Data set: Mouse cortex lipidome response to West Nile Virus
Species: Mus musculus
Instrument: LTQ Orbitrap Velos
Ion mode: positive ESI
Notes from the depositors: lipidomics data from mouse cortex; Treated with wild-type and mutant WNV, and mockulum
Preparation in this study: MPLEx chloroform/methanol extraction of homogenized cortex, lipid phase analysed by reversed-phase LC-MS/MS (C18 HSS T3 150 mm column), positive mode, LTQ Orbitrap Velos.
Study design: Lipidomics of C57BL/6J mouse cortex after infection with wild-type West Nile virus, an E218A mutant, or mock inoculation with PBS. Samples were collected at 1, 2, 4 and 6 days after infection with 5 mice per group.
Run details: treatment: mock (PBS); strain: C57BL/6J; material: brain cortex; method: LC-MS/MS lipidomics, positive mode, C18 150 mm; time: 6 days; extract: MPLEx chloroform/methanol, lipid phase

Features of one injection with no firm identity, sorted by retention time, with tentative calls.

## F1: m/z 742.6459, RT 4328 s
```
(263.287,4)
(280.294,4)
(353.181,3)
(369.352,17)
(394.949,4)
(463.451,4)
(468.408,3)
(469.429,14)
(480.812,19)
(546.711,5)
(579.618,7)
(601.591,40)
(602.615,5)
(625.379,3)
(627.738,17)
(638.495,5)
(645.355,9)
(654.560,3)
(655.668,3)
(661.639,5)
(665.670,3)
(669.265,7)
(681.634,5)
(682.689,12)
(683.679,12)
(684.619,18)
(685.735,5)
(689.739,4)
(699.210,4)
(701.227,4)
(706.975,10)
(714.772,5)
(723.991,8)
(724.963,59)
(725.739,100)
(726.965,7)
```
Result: Ion formula probably C51H84NO2+.

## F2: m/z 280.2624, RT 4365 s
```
(95.085,23) <C7H11+>
(97.101,10) <C7H13+>
(100.076,6) <C5H10NO+>
(107.085,6) <C8H11+>
(109.101,22) <C8H13+>
(111.080,4)
(111.117,5) <C8H15+>
(114.091,11) <C6H12NO+>
(119.085,6) <C9H11+>
(121.101,9) <C9H13+>
(123.117,15) <C9H15+>
(128.107,10) <C7H14NO+>
(133.101,10) <C10H13+>
(135.117,12) <C10H15+>
(137.132,11) <C10H17+>
(139.111,5) <C9H15O+>
(142.122,9) <C8H16NO+>
(147.116,10) <C11H15+>
(149.132,13) <C11H17+>
(151.148,10) <C11H19+>
(153.127,4) <C10H17O+>
(156.138,6) <C9H18NO+>
(161.132,10)
(163.148,11) <C12H19+>
(165.163,12) <C12H21+>
(170.153,6) <C10H20NO+>
(175.148,9)
(179.179,10) <C13H23+>
(184.169,6) <C11H22NO+ (C7H12 lost)>
(189.163,8)
(198.185,5) <C12H24NO+ (C6H10 lost)>
(219.210,4)
(221.226,7) <C16H29+ (C2H5NO lost)>
(245.226,77) <C18H29+ (H2O + NH3 lost)>
(263.236,100) <C18H31O+ (NH3 lost)>
(280.263,95) <C18H34NO+ precursor>
```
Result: Tentatively the lipid FA 18:2 amide (C18H33NO, [M+H]+).

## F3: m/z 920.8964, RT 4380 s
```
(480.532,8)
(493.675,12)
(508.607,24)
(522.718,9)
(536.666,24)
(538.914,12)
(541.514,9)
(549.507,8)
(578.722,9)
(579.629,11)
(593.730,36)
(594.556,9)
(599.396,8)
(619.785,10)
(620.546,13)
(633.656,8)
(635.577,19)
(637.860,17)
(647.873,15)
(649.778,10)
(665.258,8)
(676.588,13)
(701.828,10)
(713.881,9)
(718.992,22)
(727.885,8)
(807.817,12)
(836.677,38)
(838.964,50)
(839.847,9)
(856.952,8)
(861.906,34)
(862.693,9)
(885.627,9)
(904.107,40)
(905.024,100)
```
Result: Ion formula probably C59H118NO5+.
